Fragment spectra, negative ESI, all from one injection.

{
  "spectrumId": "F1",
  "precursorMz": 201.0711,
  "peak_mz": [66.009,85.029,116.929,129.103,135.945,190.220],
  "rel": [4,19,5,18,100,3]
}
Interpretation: Small ions: 129.103 C6H13N2O-, 85.029 C4H5O2-. No formula scored well. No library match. The spectrum may be mixed. Eluted at 0.0 min. Energy setting: 30.

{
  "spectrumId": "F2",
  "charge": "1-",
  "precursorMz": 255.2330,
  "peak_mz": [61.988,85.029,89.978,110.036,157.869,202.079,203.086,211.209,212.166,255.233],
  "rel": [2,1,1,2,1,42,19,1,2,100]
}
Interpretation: Ion C16H31O2-, likely [M-H]- of C16H32O2; structure open. Eluted at 0.1 min. Energy setting: 30.

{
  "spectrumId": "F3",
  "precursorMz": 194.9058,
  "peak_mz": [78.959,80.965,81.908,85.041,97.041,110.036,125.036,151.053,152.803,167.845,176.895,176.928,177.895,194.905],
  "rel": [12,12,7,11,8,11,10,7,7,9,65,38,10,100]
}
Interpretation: Reads as inorganic or metal-containing ion. The spectrum may be mixed. Eluted at 0.1 min. Energy setting: 30.

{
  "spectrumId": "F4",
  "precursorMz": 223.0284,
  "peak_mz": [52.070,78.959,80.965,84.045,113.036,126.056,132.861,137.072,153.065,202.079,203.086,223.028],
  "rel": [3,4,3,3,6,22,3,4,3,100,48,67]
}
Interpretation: No formula scored well. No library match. The spectrum may be mixed. Eluted at 0.1 min. Energy setting: 30.

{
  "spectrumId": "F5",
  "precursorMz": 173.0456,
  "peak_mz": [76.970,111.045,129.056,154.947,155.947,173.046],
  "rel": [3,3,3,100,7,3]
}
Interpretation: Ion formula probably C7H9O5-. Some main peaks are unassigned, so the spectrum may be mixed. The spectrum may be mixed. Eluted at 0.1 min. Energy setting: 30.

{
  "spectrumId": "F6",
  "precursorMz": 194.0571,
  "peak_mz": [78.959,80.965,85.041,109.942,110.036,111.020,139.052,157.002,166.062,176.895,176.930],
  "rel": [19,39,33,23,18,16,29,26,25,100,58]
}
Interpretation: Precursor loses CO to 166.062. Small ions: 111.020 C4H3N2O2-, 110.036 C4H4N3O-, 85.041 C3H5N2O-. No formula scored well. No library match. Eluted at 0.1 min. Energy setting: 30.

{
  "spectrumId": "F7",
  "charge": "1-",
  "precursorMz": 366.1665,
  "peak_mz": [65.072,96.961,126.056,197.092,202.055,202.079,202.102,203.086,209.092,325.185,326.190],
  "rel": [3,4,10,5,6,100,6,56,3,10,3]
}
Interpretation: Small ions: 126.056 C6H8NO2-. Tentative formulas, best first: C17H24N3O6- 0.15. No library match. Eluted at 0.1 min. Energy setting: 30.

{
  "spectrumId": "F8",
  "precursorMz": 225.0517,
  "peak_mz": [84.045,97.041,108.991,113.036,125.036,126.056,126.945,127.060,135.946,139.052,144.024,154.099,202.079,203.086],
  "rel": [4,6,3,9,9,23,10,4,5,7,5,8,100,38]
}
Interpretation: Small ions: 126.056 C6H8NO2-, 125.036 C5H5N2O2-, 113.036 C4H5N2O2-, 97.041 C4H5N2O-. No formula scored well. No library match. The spectrum may be mixed. Eluted at 0.1 min. Energy setting: 30.

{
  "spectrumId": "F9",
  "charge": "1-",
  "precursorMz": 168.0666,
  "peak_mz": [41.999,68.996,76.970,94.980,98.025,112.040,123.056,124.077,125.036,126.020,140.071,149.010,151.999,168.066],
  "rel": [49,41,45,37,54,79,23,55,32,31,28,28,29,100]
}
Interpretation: Ion formula probably C8H10NO3-. Eluted at 0.1 min. Energy setting: 30.
Fragment ions: 168.066 = precursor | 140.071 = C7H10NO2- (CO lost) | 126.020 = C5H4NO3- (C3H6 lost) | 124.077 = C7H10NO- (CO2 lost) | 112.040 = C5H6NO2- (C3H4O lost) | 98.025 = C4H4NO2- (C4H6O lost) | 41.999 = CNO- (C7H10O2 lost)

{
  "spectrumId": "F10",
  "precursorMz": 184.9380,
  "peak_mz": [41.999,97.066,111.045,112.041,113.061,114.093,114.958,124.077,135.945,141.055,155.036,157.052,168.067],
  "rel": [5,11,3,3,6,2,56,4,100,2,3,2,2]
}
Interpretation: No formula scored well. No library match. The spectrum may be mixed. Eluted at 0.1 min. Energy setting: 30.

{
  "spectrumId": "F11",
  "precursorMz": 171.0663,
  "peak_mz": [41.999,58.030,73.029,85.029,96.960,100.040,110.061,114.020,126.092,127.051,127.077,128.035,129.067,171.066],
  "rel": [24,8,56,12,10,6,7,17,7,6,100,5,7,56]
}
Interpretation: Ion formula probably C8H11O4-. This spectrum alone may not be enough to confirm it. Eluted at 0.1 min. Energy setting: 30.
Fragment ions: 171.066 = precursor | 127.077 = C7H11O2- (CO2 lost) | 85.029 = C4H5O2- (C4H6O2 lost) | 73.029 = C3H5O2- (C5H6O2 lost)
Ranked candidates for C8H12O4 [M-H]-: 2,5-dimethylhex-2-enedioic acid, CC(=CCC(C)C(=O)O)C(=O)O, p=6% | 3,5-dimethylhex-2-enedioic acid, CC(=CC(=O)O)CC(C)C(=O)O, p=5% | not listed, p=89%

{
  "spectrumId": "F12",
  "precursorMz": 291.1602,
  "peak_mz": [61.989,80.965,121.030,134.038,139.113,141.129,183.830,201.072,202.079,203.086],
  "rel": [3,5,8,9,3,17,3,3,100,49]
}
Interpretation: Ion C17H23O4-, likely [M-H]- of C17H24O4; structure open. Eluted at 0.2 min. Energy setting: 30.

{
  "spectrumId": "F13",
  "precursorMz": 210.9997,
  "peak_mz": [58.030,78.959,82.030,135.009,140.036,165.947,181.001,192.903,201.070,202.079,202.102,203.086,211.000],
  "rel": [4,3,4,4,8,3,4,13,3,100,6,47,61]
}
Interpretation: Ion C7H3N2O6-, likely [M-H]- of C7H4N2O6; structure open. Some main peaks are unassigned, so the spectrum may be mixed. The spectrum may be mixed. Eluted at 0.2 min. Energy setting: 30.

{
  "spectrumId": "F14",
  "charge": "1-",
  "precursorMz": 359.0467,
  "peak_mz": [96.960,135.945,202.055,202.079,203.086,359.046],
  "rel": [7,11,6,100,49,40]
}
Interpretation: Tentative formulas, best first: C20H11ClF3O- 0.26. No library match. Eluted at 0.2 min. Energy setting: 30.

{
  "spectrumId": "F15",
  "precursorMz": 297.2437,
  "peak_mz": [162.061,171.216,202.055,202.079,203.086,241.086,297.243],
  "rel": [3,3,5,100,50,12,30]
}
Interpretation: The ion is C18H33O3-. Some main peaks are unassigned, so the spectrum may be mixed. The spectrum may be mixed. Eluted at 0.2 min. Energy setting: 30.

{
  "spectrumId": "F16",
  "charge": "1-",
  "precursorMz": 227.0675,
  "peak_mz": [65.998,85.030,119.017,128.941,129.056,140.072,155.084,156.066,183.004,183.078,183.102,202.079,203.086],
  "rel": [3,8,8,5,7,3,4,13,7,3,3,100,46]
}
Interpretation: Small ions: 156.066 C7H10NO3-, 129.056 C6H9O3-, 85.030 C4H5O2-. No formula scored well. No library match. The spectrum may be mixed. Eluted at 0.2 min. Energy setting: 30.

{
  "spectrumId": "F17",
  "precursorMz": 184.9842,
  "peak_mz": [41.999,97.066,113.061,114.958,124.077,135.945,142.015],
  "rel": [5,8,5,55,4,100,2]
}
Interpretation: No formula scored well. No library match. The spectrum may be mixed. Eluted at 0.2 min. Energy setting: 30.

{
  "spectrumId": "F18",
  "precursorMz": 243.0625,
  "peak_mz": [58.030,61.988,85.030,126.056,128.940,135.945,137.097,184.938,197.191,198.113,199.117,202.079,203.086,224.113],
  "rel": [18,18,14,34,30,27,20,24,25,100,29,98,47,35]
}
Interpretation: Small ions: 126.056 C6H8NO2-, 85.030 C4H5O2-, 58.030 C2H4NO-. No formula scored well. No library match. The spectrum may be mixed. Eluted at 0.2 min. Energy setting: 30.

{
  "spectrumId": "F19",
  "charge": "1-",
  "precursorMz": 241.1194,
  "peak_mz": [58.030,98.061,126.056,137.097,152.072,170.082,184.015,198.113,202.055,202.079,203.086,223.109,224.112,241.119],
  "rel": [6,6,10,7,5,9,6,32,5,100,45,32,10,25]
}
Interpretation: Ion C11H17N2O4-, likely [M-H]- of C11H18N2O4; structure open. Some main peaks are unassigned, so the spectrum may be mixed. Eluted at 0.3 min. Energy setting: 30.

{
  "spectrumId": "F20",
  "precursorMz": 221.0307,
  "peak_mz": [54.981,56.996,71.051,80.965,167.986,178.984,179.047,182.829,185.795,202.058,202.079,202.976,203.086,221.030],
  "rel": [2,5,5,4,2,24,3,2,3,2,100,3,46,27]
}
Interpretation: No formula scored well. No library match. The spectrum may be mixed. Eluted at 0.3 min. Energy setting: 30.

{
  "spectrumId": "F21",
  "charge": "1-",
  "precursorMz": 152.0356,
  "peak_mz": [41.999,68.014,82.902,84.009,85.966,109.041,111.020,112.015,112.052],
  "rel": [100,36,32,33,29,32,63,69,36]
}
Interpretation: Ion C7H6NO3-, likely [M-H]- of C7H7NO3; structure open. The spectrum may be mixed. Eluted at 0.3 min. Energy setting: 30.

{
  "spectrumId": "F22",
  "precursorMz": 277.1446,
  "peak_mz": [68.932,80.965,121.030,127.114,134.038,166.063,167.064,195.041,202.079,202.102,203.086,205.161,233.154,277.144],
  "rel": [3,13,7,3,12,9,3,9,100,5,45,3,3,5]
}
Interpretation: The ion is C16H21O4-. The spectrum may be mixed. Eluted at 0.3 min. Energy setting: 30.

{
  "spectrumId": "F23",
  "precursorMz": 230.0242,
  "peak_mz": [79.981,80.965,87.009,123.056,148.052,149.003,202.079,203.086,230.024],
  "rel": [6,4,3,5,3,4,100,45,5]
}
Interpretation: The ion is C7H8N3O4S-. Some main peaks are unassigned, so the spectrum may be mixed. Eluted at 0.3 min. Energy setting: 30.

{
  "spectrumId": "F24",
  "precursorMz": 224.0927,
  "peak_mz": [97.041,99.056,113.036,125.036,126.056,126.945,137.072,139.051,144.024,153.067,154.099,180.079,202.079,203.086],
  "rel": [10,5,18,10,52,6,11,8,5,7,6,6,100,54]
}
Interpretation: Small ions: 154.099 C7H12N3O-, 153.067 C7H9N2O2-, 126.056 C6H8NO2-, 99.056 C4H7N2O-. No formula scored well. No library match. The spectrum may be mixed. Eluted at 0.3 min. Energy setting: 30.

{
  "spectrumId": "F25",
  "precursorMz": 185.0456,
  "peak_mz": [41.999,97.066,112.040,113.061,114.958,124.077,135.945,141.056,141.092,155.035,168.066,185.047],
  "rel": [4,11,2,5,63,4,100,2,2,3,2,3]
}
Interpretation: Ion formula probably C8H9O5-. Some main peaks are unassigned, so the spectrum may be mixed. The spectrum may be mixed. Eluted at 0.4 min. Energy setting: 30.

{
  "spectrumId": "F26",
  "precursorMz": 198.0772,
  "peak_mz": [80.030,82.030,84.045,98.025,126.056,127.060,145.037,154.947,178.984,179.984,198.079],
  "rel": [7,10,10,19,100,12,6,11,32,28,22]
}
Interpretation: Ion formula probably C9H12NO4-. The spectrum may be mixed. Eluted at 0.4 min. Energy setting: 30.
Fragment ions: 198.079 = precursor | 126.056 = C6H8NO2- (C3H4O2 lost) | 98.025 = C4H4NO2- (C5H8O2 lost) | 84.045 = C4H6NO- (C5H6O3 lost) | 82.030 = C4H4NO- (C5H8O3 lost)

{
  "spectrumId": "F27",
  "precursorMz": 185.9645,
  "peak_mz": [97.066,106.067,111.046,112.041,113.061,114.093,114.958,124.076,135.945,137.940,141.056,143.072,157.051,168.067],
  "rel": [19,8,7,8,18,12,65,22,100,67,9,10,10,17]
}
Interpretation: No formula scored well. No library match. The spectrum may be mixed. Eluted at 0.4 min. Energy setting: 30.

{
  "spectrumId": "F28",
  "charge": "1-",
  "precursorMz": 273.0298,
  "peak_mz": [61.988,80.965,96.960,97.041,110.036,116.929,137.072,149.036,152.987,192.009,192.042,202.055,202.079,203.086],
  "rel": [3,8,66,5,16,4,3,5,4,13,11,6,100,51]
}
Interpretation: Ion formula probably C8H9N4O5S-. Eluted at 0.5 min. Energy setting: 30.

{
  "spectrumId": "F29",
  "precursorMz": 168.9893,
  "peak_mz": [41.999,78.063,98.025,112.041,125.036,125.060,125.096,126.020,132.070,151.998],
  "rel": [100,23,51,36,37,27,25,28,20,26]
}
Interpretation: No formula scored well. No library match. The spectrum may be mixed. Eluted at 0.5 min. Energy setting: 30.

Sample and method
Acquired on: Thermo Orbitrap Exploris 120
Run type: pooled QC
Run details: material: Tumor cells; chromatography: HILIC; ACQUITY UPLC BEH Amide (150 x 2.1 mm, 1.7 μm)
Dataset: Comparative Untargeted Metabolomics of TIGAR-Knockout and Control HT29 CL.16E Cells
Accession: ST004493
